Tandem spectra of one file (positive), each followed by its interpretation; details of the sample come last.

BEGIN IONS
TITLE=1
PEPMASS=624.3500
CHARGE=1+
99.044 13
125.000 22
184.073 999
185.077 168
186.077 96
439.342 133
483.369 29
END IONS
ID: Main product ions: 439.342 C26H47O5+, 186.077 C8H12NO4+, 184.073 C5H15NO4P+. A weak lead: PS 23:1;O, C29H54NO11P, [M+H]+. (p = 0.87). Retention time: 19.8 min.

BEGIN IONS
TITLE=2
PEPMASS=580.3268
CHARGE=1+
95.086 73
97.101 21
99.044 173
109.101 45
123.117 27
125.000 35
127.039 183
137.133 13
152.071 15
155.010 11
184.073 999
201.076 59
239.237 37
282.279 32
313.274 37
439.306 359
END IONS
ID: Losses from the precursor: C2H8NO4P to 439.306. Ion formula probably C27H51NO10P+. Likely class: Glycerophospholipids. (p = 0.89). Retention time: 20.4 min.

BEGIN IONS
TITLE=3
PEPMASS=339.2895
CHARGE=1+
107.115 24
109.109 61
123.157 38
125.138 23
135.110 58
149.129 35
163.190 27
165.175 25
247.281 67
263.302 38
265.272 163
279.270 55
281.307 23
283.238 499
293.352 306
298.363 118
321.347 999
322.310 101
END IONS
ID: Ion formula C21H39O3+; adduct and structure open. This scan alone may not settle the call. Much of the strong signal is not assigned to this ion. Retention time: 20.5 min.

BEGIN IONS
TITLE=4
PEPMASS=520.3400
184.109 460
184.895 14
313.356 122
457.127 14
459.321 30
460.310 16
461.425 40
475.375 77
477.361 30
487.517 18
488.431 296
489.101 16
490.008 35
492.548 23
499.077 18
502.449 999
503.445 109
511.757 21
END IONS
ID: Ion formula C26H51NO7P+; adduct and structure open. This scan alone may not settle the call. Much of the strong signal is not assigned to this ion. Retention time: 20.5 min.

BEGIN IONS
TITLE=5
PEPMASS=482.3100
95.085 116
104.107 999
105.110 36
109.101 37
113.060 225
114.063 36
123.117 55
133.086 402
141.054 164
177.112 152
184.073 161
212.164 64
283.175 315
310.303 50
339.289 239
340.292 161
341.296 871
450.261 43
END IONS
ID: Low-mass fragments fit 123.117 C9H15+, 104.107 C5H14NO+, 95.085 C7H11+. Commonly read as 104.107 (choline), though other structures fit. Candidate ion formulas, none certain: C26H44NO7+ (87% of fragment height). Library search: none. Retention time: 20.5 min.

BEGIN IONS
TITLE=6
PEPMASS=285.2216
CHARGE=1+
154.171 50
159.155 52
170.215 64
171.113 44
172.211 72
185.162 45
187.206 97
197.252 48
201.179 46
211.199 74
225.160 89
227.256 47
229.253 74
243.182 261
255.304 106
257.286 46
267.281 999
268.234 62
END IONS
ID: Ion formula C20H29O+; adduct and structure open. This scan alone may not settle the call. Retention time: 20.7 min.

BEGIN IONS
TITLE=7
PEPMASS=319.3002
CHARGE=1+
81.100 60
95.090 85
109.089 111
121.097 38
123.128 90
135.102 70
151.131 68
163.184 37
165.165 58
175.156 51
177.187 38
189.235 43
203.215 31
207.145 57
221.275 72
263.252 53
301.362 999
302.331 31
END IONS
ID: Ion formula C22H39O+; adduct and structure open. This scan alone may not settle the call. Much of the strong signal is not assigned to this ion. Retention time: 20.7 min.

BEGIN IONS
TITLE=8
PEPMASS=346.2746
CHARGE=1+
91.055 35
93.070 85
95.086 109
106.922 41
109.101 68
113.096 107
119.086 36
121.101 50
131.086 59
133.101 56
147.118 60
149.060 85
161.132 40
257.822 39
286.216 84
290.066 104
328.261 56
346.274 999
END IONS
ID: Ion C22H36NO2+, likely [M+H]+ of C22H35NO2; structure open. (p = 0.77). Retention time: 20.7 min.
Candidates for C22H35NO2 [M+H]+, with the chance of each: CC(=O)C1C(C)CC2C3CCC4N(C)C(=O)CCC4(C)C3CCC21C: 13%; C=CCC1(O)CCC2C3CCC4N(C)C(=O)CCC4(C)C3CCC21C: 5%; 1-amino-2-hydroxydocosa-4,6,8,10,12-pentaen-3-one, CCCCCCCCCC=CC=CC=CC=CC=CC(=O)C(O)CN: 5%; something else: 77%

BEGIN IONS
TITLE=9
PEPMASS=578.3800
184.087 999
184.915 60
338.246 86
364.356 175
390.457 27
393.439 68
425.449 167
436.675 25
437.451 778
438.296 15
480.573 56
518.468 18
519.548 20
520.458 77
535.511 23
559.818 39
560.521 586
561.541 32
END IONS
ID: Ion formula probably C29H57NO8P+. Retention time: 20.8 min.

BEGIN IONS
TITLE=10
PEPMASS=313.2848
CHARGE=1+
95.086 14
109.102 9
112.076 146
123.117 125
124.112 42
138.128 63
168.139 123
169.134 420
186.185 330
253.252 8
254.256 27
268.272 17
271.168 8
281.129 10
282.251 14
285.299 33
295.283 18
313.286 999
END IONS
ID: Ion formula probably C18H37N2O2+. This scan alone may not settle the call. (p = 0.71). Retention time: 20.8 min.

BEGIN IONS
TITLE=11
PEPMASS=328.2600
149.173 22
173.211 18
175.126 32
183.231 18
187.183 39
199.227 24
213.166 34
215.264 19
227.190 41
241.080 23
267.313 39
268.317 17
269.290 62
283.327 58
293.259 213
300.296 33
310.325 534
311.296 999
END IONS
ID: Ion formula probably C22H34NO+. This scan alone may not settle the call. Much of the strong signal is not assigned to this ion. Retention time: 20.9 min.

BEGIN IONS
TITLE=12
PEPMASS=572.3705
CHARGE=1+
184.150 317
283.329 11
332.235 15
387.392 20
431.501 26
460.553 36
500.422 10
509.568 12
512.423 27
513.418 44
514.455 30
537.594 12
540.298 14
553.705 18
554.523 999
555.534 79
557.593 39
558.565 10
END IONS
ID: Ion formula C30H55NO7P+; adduct and structure open. This scan alone may not settle the call. Much of the strong signal is not assigned to this ion. Retention time: 21.0 min.

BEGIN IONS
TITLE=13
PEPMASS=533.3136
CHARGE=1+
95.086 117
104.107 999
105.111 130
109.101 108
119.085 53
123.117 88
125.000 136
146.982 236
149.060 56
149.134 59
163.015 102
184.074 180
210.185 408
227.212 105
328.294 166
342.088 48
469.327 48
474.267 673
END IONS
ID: Low-mass fragments fit 149.134 C11H17+, 123.117 C9H15+, 109.101 C8H13+, 104.107 C5H14NO+, 95.086 C7H11+. Commonly read as 104.107 (choline), though other structures fit. No confident formula. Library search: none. Retention time: 21.0 min.

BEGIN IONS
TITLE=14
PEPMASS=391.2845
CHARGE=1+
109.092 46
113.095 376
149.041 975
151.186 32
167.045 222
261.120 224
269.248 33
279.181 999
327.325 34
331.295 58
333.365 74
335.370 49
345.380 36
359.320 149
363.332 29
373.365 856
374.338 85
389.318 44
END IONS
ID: Ion formula probably C24H39O4+. This scan alone may not settle the call. Much of the strong signal is not assigned to this ion. Retention time: 21.0 min.

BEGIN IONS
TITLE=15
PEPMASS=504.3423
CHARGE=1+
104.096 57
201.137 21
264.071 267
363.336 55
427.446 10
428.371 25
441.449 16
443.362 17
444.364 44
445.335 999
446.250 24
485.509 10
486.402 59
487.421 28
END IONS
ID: A weak lead: LPC O-16:0, C24H52NO6P, [M+Na]+. This scan alone may not settle the call. (p = 0.60). Retention time: 21.0 min.

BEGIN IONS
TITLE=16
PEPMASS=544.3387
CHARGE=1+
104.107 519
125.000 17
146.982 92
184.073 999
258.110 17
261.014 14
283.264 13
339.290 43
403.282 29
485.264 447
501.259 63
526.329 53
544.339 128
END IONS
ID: Losses from the precursor: C3H9N to 485.264. Fragments: 485.264 C25H42O7P+, 184.073 C5H15NO4P+, 104.107 C5H14NO+. Likely the lipid LPC 20:4 (C28H50NO7P, [M+H]+). (p = 0.78). Retention time: 21.0 min.

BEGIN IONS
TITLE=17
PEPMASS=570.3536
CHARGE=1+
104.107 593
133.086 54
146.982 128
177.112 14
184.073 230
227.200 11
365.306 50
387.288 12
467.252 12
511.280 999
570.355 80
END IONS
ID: Losses from the precursor: C3H9N to 511.280. A weak lead: LPC 20:2, C28H54NO7P, [M+Na]+. (p = 0.52). Retention time: 21.1 min.

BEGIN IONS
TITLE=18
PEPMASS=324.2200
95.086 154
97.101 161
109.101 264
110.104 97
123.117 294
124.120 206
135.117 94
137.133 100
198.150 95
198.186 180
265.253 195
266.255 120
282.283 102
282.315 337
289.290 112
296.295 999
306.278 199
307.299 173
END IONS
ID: Low-mass fragments fit 137.133 C10H17+, 123.117 C9H15+, 109.101 C8H13+, 97.101 C7H13+, 95.086 C7H11+. No confident formula. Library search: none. Retention time: 21.1 min.

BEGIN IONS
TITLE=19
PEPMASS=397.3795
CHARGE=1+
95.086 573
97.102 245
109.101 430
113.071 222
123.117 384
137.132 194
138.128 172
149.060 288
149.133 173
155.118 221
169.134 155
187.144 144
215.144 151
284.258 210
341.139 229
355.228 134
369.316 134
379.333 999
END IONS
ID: Low-mass fragments fit 123.117 C9H15+, 113.071 C5H9N2O+, 109.101 C8H13+, 97.102 C7H13+, 95.086 C7H11+. No confident formula. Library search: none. Retention time: 21.2 min.

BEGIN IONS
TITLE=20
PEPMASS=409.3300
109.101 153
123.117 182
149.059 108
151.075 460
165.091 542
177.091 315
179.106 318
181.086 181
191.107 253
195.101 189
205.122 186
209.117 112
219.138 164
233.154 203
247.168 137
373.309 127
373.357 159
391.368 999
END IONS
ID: Losses from the precursor: 2 H2O to 373.309. Low-mass fragments fit 123.117 C9H15+, 109.101 C8H13+. No confident formula. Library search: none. Retention time: 21.4 min.

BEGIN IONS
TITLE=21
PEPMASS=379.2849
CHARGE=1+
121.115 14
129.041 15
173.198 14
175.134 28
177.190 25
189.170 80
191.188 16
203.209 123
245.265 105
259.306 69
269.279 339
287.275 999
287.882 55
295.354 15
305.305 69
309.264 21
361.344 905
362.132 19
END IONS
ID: Ion formula C23H39O4+; adduct and structure open. This scan alone may not settle the call. Much of the strong signal is not assigned to this ion. Retention time: 21.4 min.

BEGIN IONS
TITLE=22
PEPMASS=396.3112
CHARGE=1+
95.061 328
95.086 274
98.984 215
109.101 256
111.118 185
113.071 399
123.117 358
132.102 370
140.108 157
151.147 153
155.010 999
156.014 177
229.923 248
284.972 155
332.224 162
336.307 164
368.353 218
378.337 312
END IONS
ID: Ion formula probably C23H42NO4+. Much of the strong signal is not assigned to this ion. Retention time: 21.5 min.

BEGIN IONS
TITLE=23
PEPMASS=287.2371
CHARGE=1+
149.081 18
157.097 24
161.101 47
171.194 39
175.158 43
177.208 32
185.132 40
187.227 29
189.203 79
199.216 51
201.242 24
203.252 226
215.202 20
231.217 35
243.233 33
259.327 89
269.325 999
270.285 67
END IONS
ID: Ion formula C20H31O+; adduct and structure open. This scan alone may not settle the call. Much of the strong signal is not assigned to this ion. Retention time: 21.5 min.

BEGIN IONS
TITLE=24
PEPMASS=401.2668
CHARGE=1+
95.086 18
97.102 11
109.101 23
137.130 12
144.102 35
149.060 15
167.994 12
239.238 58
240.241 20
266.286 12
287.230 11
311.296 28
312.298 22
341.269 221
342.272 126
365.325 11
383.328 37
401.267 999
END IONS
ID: A weak lead: MG 20:4, C23H38O4, [M+Na]+. This ion alone may not settle the call. (p = 0.59). Retention time: 21.5 min.

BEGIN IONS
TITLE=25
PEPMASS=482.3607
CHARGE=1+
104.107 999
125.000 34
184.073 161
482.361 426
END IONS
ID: Likely the lipid LPC O-16:0 (C24H52NO6P, [M+H]+). (p = 0.84). Retention time: 21.5 min.

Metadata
Organism: Mus musculus; MERS coronavirus
MS platform: LTQ Orbitrap Velos
Preparation in this study: MPLEx chloroform/methanol extraction of lung homogenate; lipid (organic) phase analysed by LC-MS/MS on an LTQ Orbitrap Velos, positive mode, HSS T3 column.
Material: lung
Method: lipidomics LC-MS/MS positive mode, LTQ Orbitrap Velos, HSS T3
Dose: 5x10^4 pfu
Strain: C57BL/6J-hDPP4
Time: day 2
Treatment: icMERS-CoV MA1 infection, 5x10^4 pfu
Title: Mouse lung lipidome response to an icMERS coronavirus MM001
